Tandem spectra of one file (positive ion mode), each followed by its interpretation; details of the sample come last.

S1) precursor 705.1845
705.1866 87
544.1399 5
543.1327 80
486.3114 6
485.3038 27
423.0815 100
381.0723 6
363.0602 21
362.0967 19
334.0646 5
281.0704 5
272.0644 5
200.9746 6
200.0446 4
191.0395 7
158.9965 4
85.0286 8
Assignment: Precursor loses C6H10O5 to 543.1327. By mass alone: 85.0286 C4H5O2+. No confident formula. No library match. Eluted at 16 s.

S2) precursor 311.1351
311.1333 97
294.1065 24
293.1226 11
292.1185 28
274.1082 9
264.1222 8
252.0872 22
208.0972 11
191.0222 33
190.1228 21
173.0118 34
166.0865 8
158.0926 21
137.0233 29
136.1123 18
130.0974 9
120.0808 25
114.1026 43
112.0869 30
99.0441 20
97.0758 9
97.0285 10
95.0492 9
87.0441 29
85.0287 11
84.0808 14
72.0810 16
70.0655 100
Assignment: By mass alone: 158.0926 C6H12N3O2+, 136.1123 C9H14N+, 130.0974 C5H12N3O+, 120.0808 C8H10N+, 114.1026 C5H12N3+, 112.0869 C5H10N3+, 99.0441 C5H7O2+, 97.0758 C5H9N2+, 97.0285 C5H5O2+, 95.0492 C6H7O+, 87.0441 C4H7O2+, 85.0287 C4H5O2+, 84.0808 C5H10N+, 72.0810 C4H10N+, 70.0655 C4H8N+. No confident formula. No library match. Eluted at 26 s.

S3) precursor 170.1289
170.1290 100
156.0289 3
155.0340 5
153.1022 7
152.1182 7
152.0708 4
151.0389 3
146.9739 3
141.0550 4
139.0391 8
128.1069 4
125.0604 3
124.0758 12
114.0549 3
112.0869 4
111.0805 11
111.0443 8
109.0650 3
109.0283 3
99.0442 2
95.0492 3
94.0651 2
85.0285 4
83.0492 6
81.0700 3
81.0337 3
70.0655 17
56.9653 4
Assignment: Ion C8H16N3O+, likely [M+H]+ of C8H15N3O; structure open. (p = 0.85). Eluted at 31 s.
Peak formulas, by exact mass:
  m/z 70.0655 C4H8N+
  m/z 81.0337 C5H5O+
  m/z 81.0700 C6H9+
  m/z 83.0492 C5H7O+
  m/z 94.0651 C6H8N+
  m/z 95.0492 C6H7O+
  m/z 109.0650 C7H9O+
  m/z 111.0805 C7H11O+
  m/z 112.0869 C5H10N3+
  m/z 124.0758 C7H10NO+
  m/z 128.1069 C7H14NO+
  m/z 152.1182 C8H14N3+
  m/z 153.1022 C8H13N2O+
  m/z 170.1290 C8H16N3O+ (precursor)

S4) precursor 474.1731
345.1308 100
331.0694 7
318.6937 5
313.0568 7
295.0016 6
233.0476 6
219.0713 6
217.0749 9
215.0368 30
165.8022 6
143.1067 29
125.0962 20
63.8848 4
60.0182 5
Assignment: Precursor loses C5H7NO3 to 345.1308. By mass alone: 143.1067 C8H15O2+, 125.0962 C8H13O+. No confident formula. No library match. Eluted at 50 s.

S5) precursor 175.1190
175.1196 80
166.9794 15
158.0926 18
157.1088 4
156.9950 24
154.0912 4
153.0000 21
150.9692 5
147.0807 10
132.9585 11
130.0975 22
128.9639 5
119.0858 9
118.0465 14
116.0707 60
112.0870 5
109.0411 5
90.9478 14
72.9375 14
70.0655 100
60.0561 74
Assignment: Tentative composition C6H15N4O2+. The call may need more than this one scan. (p = 0.65). Eluted at 51 s.
Peak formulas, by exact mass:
  m/z 70.0655 C4H8N+
  m/z 112.0870 C5H10N3+
  m/z 116.0707 C5H10NO2+
  m/z 130.0975 C5H12N3O+
  m/z 157.1088 C6H13N4O+
  m/z 158.0926 C6H12N3O2+
  m/z 175.1196 C6H15N4O2+ (precursor)
Structure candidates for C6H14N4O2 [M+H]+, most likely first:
  Arginine, NC(N)=NCCCC(N)C(=O)O: 0.48
  none of these: 0.52

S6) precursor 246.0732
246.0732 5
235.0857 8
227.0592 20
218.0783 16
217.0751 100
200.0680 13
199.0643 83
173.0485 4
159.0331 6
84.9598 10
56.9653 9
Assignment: Tentative composition C11H13NNaO4+. This ion alone may not settle the call. Some main peaks are unassigned, so the spectrum may be mixed. Eluted at 52 s.

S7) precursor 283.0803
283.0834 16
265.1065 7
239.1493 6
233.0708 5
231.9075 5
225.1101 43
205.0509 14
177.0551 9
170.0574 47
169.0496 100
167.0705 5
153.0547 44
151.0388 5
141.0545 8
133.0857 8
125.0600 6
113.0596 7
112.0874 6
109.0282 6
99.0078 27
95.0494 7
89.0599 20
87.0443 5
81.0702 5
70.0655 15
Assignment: By mass alone: 153.0547 C8H9O3+, 141.0545 C7H9O3+, 125.0600 C7H9O2+, 113.0596 C6H9O2+, 99.0078 C4H3O3+, 95.0494 C6H7O+, 89.0599 C4H9O2+, 81.0702 C6H9+, 70.0655 C4H8N+. No confident formula. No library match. Eluted at 59 s.

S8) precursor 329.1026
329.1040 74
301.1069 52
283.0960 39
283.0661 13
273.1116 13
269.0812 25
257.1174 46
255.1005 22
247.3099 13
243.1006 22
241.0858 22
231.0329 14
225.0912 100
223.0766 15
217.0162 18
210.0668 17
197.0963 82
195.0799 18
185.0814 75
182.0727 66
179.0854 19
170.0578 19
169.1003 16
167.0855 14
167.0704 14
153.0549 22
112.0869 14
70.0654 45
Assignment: Precursor loses C2H4O2 to 269.0812. By mass alone: 153.0549 C8H9O3+, 112.0869 C5H10N3+, 70.0654 C4H8N+. No confident formula. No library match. Eluted at 117 s.

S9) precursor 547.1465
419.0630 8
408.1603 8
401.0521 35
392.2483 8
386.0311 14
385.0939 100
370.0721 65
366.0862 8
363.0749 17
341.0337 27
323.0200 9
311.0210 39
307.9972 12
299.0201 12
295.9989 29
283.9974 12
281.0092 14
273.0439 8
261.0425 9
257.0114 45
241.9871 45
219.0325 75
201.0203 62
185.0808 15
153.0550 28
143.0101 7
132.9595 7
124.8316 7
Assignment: Precursor loses C6H10O5 to 385.0939. By mass alone: 153.0550 C8H9O3+. No confident formula. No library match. Eluted at 119 s.

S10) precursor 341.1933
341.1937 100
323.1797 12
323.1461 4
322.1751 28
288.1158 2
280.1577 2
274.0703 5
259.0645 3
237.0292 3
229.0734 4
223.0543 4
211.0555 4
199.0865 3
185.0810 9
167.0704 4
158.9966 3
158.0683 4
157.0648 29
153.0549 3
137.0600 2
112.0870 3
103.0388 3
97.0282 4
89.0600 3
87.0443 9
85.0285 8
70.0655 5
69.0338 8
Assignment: By mass alone: 112.0870 C5H10N3+, 103.0388 C4H7O3+, 89.0600 C4H9O2+, 87.0443 C4H7O2+, 85.0285 C4H5O2+, 70.0655 C4H8N+, 69.0338 C4H5O+. No confident formula. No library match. Eluted at 134 s.

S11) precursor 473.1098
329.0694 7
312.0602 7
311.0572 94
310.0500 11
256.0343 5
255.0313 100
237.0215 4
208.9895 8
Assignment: Precursor loses C6H10O5 to 311.0572. Tentative formulas, best first: C20H25O11S+, score 0.41. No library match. Eluted at 135 s.

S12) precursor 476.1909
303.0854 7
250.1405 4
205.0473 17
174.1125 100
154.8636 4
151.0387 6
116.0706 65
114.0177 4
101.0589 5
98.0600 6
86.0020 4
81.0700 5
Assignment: By mass alone: 174.1125 C8H16NO3+, 116.0706 C5H10NO2+, 98.0600 C5H8NO+. No confident formula. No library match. Eluted at 136 s.

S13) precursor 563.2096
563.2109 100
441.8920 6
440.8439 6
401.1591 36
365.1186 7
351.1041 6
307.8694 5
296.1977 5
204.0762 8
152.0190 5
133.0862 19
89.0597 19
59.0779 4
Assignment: Tentative composition C26H36NaO12+. (p = 0.81). Eluted at 155 s.
Peak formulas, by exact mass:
  m/z 89.0597 C4H9O2+
  m/z 133.0862 C6H13O3+
  m/z 204.0762 C10H13NaO3+•
  m/z 296.1977 C17H28O4+•
  m/z 351.1041 C15H20NaO8+
  m/z 563.2109 C26H36NaO12+ (precursor)

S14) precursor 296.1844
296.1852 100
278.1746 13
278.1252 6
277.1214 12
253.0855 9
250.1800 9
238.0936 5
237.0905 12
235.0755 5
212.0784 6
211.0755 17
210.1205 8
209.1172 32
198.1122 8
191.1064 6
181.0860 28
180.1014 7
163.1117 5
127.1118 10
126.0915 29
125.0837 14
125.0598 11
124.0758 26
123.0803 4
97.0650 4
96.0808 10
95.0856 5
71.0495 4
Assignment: Tentative composition C16H26NO4+. (p = 0.79). Eluted at 173 s.
Peak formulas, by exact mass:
  m/z 71.0495 C4H7O+
  m/z 95.0856 C7H11+
  m/z 96.0808 C6H10N+
  m/z 97.0650 C6H9O+
  m/z 123.0803 C8H11O+
  m/z 124.0758 C7H10NO+
  m/z 125.0598 C7H9O2+
  m/z 126.0915 C7H12NO+
  m/z 127.1118 C8H15O+
  m/z 163.1117 C11H15O+
  m/z 180.1014 C10H14NO2+
  m/z 181.0860 C10H13O3+
  m/z 191.1064 C12H15O2+
  m/z 198.1122 C10H16NO3+
  m/z 209.1172 C12H17O3+
  m/z 250.1800 C15H24NO2+
  m/z 278.1746 C16H24NO3+
  m/z 296.1852 C16H26NO4+ (precursor)

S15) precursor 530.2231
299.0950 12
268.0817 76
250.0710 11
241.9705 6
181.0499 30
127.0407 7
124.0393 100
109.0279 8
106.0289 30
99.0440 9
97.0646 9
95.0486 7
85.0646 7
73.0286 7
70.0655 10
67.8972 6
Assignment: Tentative composition C24H36NO12+. (p = 0.86). Eluted at 183 s.
Peak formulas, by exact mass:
  m/z 70.0655 C4H8N+
  m/z 73.0286 C3H5O2+
  m/z 85.0646 C5H9O+
  m/z 95.0486 C6H7O+
  m/z 97.0646 C6H9O+
  m/z 99.0440 C5H7O2+
  m/z 106.0289 C6H4NO+
  m/z 109.0279 C6H5O2+
  m/z 124.0393 C6H6NO2+
  m/z 181.0499 C9H9O4+
  m/z 250.0710 C12H12NO5+
  m/z 268.0817 C12H14NO6+

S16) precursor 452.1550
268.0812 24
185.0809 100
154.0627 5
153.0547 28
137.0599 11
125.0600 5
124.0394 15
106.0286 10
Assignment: Ion C21H26NO10+, likely [M+H]+ of C21H25NO10; structure open. (p = 0.89). Eluted at 187 s.
Peak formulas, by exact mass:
  m/z 106.0286 C6H4NO+
  m/z 124.0394 C6H6NO2+
  m/z 125.0600 C7H9O2+
  m/z 137.0599 C8H9O2+
  m/z 153.0547 C8H9O3+
  m/z 185.0809 C9H13O4+
  m/z 268.0812 C12H14NO6+
Structure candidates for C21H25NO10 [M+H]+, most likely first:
  COc1cc(OC2OC(COC(=O)c3cccnc3)C(O)C(O)C2O)cc(OC)c1OC (in silico): 0.22
  none of these: 0.78

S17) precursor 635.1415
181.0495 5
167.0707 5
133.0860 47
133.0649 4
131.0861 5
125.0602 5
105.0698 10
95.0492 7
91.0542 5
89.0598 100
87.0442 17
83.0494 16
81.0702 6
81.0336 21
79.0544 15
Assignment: By mass alone: 133.0860 C6H13O3+, 105.0698 C8H9+, 95.0492 C6H7O+, 91.0542 C7H7+, 89.0598 C4H9O2+, 87.0442 C4H7O2+, 83.0494 C5H7O+, 81.0702 C6H9+, 81.0336 C5H5O+, 79.0544 C6H7+. Tentative formulas, best first: C20H31N2O21+, score 0.22; C32H27O14+, score 0.19; C29H31O14S+, score 0.08. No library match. Eluted at 193 s.

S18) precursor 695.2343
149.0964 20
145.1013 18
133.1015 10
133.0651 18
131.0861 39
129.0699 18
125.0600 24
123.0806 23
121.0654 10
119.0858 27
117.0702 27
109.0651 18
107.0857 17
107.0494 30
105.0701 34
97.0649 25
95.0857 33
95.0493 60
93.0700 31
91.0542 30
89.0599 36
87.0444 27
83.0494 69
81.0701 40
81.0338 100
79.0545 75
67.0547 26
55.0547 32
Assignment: By mass alone: 149.0964 C10H13O+, 145.1013 C11H13+, 133.1015 C10H13+, 131.0861 C10H11+, 129.0699 C10H9+, 125.0600 C7H9O2+, 123.0806 C8H11O+, 121.0654 C8H9O+, 119.0858 C9H11+, 117.0702 C9H9+, 109.0651 C7H9O+, 107.0857 C8H11+, 107.0494 C7H7O+, 105.0701 C8H9+, 97.0649 C6H9O+, 95.0857 C7H11+, 95.0493 C6H7O+, 93.0700 C7H9+, 91.0542 C7H7+, 89.0599 C4H9O2+, 87.0444 C4H7O2+, 83.0494 C5H7O+, 81.0701 C6H9+, 81.0338 C5H5O+, 79.0545 C6H7+, 67.0547 C5H7+, 55.0547 C4H7+. Tentative formulas, best first: C24H43N2O21+, score 0.27; C36H39O14+, score 0.26. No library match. Eluted at 223 s.

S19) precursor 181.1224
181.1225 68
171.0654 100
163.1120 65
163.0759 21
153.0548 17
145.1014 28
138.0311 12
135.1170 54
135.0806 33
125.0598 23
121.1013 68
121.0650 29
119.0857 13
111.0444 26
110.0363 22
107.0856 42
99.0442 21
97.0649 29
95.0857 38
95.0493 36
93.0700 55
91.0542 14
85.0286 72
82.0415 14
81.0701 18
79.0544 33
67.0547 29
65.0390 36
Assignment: Ion C11H17O2+, likely [M+H]+ of C11H16O2; structure open. (p = 0.79). Eluted at 234 s.
Peak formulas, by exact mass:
  m/z 65.0390 C5H5+
  m/z 67.0547 C5H7+
  m/z 79.0544 C6H7+
  m/z 81.0701 C6H9+
  m/z 85.0286 C4H5O2+
  m/z 91.0542 C7H7+
  m/z 93.0700 C7H9+
  m/z 95.0493 C6H7O+
  m/z 95.0857 C7H11+
  m/z 97.0649 C6H9O+
  m/z 99.0442 C5H7O2+
  m/z 107.0856 C8H11+
  m/z 110.0363 C6H6O2+•
  m/z 111.0444 C6H7O2+
  m/z 119.0857 C9H11+
  m/z 121.0650 C8H9O+
  m/z 121.1013 C9H13+
  m/z 125.0598 C7H9O2+
  m/z 135.0806 C9H11O+
  m/z 135.1170 C10H15+
  m/z 145.1014 C11H13+
  m/z 163.1120 C11H15O+
  m/z 181.1225 C11H17O2+ (precursor)

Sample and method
Acquired on: Q Exactive
Study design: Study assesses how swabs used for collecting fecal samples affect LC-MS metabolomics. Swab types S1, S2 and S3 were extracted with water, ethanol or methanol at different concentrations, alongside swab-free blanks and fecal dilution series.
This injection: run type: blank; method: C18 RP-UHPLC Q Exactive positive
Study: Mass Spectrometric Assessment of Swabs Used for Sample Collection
